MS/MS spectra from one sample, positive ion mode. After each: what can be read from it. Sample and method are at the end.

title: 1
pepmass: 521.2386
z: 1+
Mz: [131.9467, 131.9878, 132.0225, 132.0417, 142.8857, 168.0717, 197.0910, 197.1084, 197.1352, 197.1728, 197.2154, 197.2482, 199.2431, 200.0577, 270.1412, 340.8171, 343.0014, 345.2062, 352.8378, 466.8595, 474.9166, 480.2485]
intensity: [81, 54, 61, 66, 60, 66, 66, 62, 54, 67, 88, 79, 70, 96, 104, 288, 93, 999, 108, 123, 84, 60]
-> Best ion formula, uncertain: C27H37O10+. A better scan would help confirm this. (p = 0.76). Retention time: 7.2 min.
Ranked candidates for C27H36O10 [M+H]+: CCCCCc1cc(O)c2c(c1)OC(C)(C)C1CCC(C(=O)OC3OC(C(=O)O)C(O)C(O)C3O)=CC21 (0.13); not listed (0.87)
Peak assignments: 345.2062 = C21H29O4+

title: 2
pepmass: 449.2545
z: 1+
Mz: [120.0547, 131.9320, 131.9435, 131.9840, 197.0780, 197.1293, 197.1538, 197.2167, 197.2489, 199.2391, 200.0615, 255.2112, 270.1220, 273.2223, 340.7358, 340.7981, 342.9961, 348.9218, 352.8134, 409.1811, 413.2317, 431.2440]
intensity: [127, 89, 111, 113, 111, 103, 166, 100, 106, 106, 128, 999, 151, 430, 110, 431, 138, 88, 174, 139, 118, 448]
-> Mass differences fit H2O to 431.2440, 2 H2O to 413.2317, C6H8O6 to 273.2223. Retention time: 6.5 min.

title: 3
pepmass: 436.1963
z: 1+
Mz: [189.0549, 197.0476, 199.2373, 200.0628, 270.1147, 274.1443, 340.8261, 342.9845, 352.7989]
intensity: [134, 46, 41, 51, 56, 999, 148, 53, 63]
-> Best ion formula, uncertain: C22H30NO8+. Retention time: 6.4 min.

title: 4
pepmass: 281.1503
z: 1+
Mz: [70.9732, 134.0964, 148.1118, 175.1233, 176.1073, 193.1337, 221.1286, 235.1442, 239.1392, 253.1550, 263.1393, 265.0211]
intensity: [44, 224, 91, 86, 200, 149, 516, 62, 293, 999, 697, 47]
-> Mass differences fit H2O to 263.1393, CO to 253.1550, C2H2O to 239.1392, C2H4O2 to 221.1286. Formula candidates: C14H21N2O4+, score 0.59. Top candidate: [M+H]+ of C14H20N2O4. Assuming C14H21N2O4+: main product ions: 263.1393 C14H19N2O3+, 253.1550 C13H21N2O3+, 239.1392 C12H19N2O3+, 235.1442 C13H19N2O2+, 221.1286 C12H17N2O2+, 193.1337 C11H17N2O+, 176.1073 C11H14NO+, 175.1233 C11H15N2+, 148.1118 C10H14N+, 134.0964 C9H12N+. Retention time: 6.7 min.

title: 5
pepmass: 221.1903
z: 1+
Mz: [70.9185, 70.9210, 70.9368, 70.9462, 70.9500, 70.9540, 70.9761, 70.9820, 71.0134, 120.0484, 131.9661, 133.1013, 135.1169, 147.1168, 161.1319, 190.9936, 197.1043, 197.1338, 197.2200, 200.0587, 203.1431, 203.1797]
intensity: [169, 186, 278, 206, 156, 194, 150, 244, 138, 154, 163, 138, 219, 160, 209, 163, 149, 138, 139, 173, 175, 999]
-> Best ion formula, uncertain: C15H25O+. Some main peaks are unassigned, so the spectrum may be mixed. Retention time: 6.9 min.

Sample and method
Organism or sample type: Homo sapiens
Acquired on: LTQ Orbitrap
Run details: time: 0 min; method: positive ionization, DDA, LTQ Orbitrap; material: urine; treatment: bilberry (Vaccinium myrtillus) supplement
Project: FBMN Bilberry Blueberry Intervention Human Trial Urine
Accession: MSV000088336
